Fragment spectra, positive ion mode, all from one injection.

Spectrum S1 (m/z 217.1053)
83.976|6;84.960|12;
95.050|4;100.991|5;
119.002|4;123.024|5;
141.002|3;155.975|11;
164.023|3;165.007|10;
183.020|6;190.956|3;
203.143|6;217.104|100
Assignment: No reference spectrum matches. No confident formula. It comes off at 0.2 min.

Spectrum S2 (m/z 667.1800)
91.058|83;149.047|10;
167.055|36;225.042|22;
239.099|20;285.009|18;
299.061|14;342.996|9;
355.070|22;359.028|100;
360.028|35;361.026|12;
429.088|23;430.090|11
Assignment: Likely siloxane background ion. (p = 0.95). It comes off at 0.2 min.

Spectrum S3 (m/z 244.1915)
81.070|12 "C6H9+ (C7H17NO3 lost)";83.086|11 "C6H11+ (C7H15NO3 lost)";
84.960|23;95.087|11;
97.102|13 "C7H13+ (C6H13NO3 lost)";107.086|8 "C8H11+ (C5H15NO3 lost)";
121.103|9;125.096|9 "C8H13O+ (C5H13NO2 lost)";
163.148|14 "C12H19+ (CH7NO3 lost)";180.175|32 "C12H22N+ (CH2O2 + H2O lost)";
181.161|7;226.180|100 "C13H24NO2+ (H2O lost)";
227.183|22;241.002|9
Assignment: Ion C13H26NO3+, likely [M+H]+ of C13H25NO3; structure open. Class: Carboxylic acids and derivatives. (p = 0.89). It comes off at 0.2 min.
Candidates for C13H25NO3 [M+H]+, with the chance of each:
N-Undecanoylglycine, CCCCCCCCCCC(=O)NCC(=O)O: 43%
none of these: 57%

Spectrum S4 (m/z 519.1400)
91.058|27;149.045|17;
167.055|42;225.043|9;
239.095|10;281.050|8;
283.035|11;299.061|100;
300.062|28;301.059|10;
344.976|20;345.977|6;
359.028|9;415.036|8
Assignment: Likely siloxane background ion. (p = 0.95). It comes off at 0.2 min.

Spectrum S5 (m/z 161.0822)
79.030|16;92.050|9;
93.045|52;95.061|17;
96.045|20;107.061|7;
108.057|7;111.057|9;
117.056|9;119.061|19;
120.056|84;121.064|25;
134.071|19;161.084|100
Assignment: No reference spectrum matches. Tentative formulas, best first: C8H9N4+ (score 0.92, explains 55%). The first would be C8H8N4 as [M+H]+. If C8H9N4+: fragment formulas: 134.071 C7H8N3+, 120.056 C6H6N3+, 119.061 C7H7N2+, 107.061 C6H7N2+, 95.061 C5H7N2+, 93.045 C5H5N2+, 92.050 C6H6N+. Neutral losses: HCN to 134.071. It comes off at 0.2 min.

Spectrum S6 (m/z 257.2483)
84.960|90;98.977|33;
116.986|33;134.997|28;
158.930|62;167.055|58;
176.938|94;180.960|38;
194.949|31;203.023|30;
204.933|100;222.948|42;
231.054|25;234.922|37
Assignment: Likely siloxane background ion. This scan alone may not settle the call. (p = 0.93). It comes off at 0.2 min.

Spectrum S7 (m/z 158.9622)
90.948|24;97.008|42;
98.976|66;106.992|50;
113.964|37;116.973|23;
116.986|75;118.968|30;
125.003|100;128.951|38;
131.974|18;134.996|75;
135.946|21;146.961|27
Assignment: Likely inorganic or metal-containing ion. (p = 0.80). It comes off at 0.2 min.

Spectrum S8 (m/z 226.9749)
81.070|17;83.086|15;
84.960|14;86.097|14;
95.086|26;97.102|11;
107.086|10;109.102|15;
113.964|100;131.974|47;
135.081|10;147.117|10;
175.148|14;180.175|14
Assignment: Likely inorganic or metal-containing ion. This scan alone may not settle the call. (p = 0.78). It comes off at 0.2 min.

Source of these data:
Study organism: Homo sapiens
Instrument: Q Exactive
Preparation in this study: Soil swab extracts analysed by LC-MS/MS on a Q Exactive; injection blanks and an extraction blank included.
Sample: time: 2 days since placement; setting: pine forest; health: pre rupture; treatment: corpse decomposition; material: soil beneath corpse left hip
Dataset: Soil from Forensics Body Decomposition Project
